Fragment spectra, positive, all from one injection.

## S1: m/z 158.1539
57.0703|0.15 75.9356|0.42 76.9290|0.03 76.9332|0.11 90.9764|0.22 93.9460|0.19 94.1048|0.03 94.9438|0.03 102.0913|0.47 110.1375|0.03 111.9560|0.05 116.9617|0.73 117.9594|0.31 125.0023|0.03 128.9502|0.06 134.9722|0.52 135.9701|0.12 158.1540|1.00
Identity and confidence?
Best ion formula, uncertain: C9H20NO+. Much of the strong signal is not assigned to this ion. Eluted at 6.5 min.

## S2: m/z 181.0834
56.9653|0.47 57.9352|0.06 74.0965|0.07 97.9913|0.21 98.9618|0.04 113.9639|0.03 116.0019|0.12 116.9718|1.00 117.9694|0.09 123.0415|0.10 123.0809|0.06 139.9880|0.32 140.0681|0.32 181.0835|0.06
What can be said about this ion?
Not annotated. Eluted at 6.6 min.

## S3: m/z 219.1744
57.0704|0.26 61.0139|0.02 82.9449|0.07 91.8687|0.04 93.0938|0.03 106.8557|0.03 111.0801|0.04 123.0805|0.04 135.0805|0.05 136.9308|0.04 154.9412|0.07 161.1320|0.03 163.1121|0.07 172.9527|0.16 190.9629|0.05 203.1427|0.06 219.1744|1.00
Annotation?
C15H23O+; most likely C15H22O as [M+H]+. No structure assigned. Confidence 0.86. Eluted at 6.6 min.
Assigned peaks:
  57.0704 C4H9+
  111.0801 C7H11O+
  123.0805 C8H11O+
  135.0805 C9H11O+
  161.1320 C12H17+
  163.1121 C11H15O+
  203.1427 C14H19O+
  219.1744 precursor
Structure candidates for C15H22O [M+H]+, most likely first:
  40% 3,5-Di-tert-butylbenzaldehyde, CC(C)(C)c1cc(C=O)cc(C(C)(C)C)c1
  60% something else

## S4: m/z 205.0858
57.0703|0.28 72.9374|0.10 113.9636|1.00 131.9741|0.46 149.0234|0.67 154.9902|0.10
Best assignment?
Ion formula C12H13O3+; adduct and structure open. Much of the strong signal is not assigned to this ion. Eluted at 6.7 min.

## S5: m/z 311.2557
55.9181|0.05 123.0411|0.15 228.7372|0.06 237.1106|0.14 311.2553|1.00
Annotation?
Tentatively the lipid MG O-14:0 (C17H36O3, [M+Na]+). Eluted at 6.9 min.

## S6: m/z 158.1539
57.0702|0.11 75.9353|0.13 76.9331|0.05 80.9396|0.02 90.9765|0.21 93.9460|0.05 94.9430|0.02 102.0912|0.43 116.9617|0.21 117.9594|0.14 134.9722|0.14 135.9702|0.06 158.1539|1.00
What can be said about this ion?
C9H20NO+; most likely C9H19NO as [M+H]+. No structure assigned. Eluted at 7.0 min.

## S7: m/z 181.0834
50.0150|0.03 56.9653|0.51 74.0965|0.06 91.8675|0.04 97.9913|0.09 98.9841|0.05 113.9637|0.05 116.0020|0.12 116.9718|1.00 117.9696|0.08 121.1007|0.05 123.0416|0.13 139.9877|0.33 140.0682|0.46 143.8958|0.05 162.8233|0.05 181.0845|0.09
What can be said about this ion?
No confident match or formula. Eluted at 7.1 min.

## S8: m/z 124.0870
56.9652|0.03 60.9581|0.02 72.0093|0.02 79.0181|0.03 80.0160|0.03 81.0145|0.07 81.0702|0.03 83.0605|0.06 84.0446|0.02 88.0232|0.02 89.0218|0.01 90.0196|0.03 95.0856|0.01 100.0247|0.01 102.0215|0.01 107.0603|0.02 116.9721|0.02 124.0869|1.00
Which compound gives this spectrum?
Ion formula C6H10N3+; adduct and structure open. Eluted at 7.3 min.

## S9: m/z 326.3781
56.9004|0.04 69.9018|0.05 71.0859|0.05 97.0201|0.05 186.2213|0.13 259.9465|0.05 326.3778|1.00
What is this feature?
[M]+ of C22H48N; a weak lead is Didecyl-dimethylammonium, CCCCCCCCCC[N+](C)(C)CCCCCCCCCC or something close to it. Eluted at 7.4 min.

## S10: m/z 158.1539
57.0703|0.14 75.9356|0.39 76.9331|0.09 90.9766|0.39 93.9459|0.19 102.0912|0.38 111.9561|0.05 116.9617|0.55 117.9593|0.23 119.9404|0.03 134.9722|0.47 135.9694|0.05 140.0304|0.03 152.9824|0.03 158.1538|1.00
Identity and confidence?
Best ion formula, uncertain: C9H20NO+. Much of the strong signal is not assigned to this ion. Eluted at 7.5 min.

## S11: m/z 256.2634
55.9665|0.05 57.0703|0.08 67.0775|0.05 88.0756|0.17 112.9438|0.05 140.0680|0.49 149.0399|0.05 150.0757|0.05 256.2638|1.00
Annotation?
C16H34NO+; most likely C16H33NO as [M+H]+. No structure assigned. Eluted at 7.6 min.

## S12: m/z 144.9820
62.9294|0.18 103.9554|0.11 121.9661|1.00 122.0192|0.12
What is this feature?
Reads as inorganic or metal-containing ion. Confidence 0.80. Eluted at 7.9 min.

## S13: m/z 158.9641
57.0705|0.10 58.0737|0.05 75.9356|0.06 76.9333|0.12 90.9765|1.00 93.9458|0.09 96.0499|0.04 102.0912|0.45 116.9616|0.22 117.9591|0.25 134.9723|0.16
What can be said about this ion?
Reads as inorganic or metal-containing ion. Confidence 0.80. Eluted at 7.9 min.

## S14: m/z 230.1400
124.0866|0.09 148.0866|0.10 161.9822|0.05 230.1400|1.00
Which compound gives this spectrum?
Best ion formula, uncertain: C12H16N5+. Confidence 0.81. Eluted at 8.3 min.
Assigned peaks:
  124.0866 C6H10N3+
  148.0866 C8H10N3+
  230.1400 precursor

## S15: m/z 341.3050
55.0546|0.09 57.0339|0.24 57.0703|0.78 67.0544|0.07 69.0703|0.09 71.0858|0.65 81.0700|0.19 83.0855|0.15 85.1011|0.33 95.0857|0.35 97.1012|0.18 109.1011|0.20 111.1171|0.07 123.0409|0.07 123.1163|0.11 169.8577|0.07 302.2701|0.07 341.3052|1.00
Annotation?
Likely the lipid MG 18:0 (C21H42O4, [M+H-H2O]+). Confidence 0.81. Eluted at 8.5 min.
Assigned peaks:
  55.0546 C4H7+
  57.0339 C3H5O+
  57.0703 C4H9+
  67.0544 C5H7+
  69.0703 C5H9+
  71.0858 C5H11+
  81.0700 C6H9+
  83.0855 C6H11+
  85.1011 C6H13+
  95.0857 C7H11+
  97.1012 C7H13+
  109.1011 C8H13+
  111.1171 C8H15+
  123.1163 C9H15+
  341.3052 precursor

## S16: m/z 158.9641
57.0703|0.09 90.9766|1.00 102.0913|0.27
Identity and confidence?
Reads as inorganic or metal-containing ion. Confidence 0.80. Eluted at 8.7 min.

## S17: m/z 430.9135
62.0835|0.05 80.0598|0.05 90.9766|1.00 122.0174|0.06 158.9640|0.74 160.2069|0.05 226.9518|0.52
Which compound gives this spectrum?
Probably not a sample metabolite as such: salt cluster ion, C6H6O12Na7+. Confidence 0.84. Eluted at 8.8 min.

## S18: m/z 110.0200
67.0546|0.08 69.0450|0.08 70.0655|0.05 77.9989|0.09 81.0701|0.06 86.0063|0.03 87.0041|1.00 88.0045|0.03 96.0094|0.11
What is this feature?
Unassigned. Eluted at 8.9 min.

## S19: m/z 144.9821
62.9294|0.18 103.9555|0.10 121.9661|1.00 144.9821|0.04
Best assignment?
Reads as inorganic or metal-containing ion. Confidence 0.80. Eluted at 8.9 min.

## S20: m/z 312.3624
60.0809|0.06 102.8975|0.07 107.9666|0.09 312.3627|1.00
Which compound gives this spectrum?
Best ion formula, uncertain: C21H46N+. Eluted at 9.2 min.

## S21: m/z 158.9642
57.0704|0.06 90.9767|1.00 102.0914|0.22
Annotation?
Reads as inorganic or metal-containing ion. Confidence 0.80. Eluted at 9.4 min.

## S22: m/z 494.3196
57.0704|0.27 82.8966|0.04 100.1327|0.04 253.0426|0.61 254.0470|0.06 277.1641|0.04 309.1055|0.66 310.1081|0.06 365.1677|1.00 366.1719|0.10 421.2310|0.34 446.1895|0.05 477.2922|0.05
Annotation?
Candidate ion formulas, none certain: C30H44N3OS+ (75% of fragment height). Eluted at 9.5 min.

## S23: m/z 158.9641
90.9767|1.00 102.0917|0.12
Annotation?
Reads as inorganic or metal-containing ion. Confidence 0.80. Eluted at 10.9 min.

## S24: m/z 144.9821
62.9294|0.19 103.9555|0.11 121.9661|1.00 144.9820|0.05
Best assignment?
Reads as inorganic or metal-containing ion. Confidence 0.80. Eluted at 11.0 min.

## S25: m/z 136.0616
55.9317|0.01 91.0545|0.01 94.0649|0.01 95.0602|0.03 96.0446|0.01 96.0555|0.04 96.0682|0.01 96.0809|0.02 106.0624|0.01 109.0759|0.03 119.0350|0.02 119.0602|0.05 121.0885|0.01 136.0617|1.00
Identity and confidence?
Best ion formula, uncertain: C5H6N5+. Eluted at 11.8 min.

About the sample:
Instrument: Q Exactive
Run type: standard
Method: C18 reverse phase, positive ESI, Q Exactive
Project: ONR Primary Bile acids
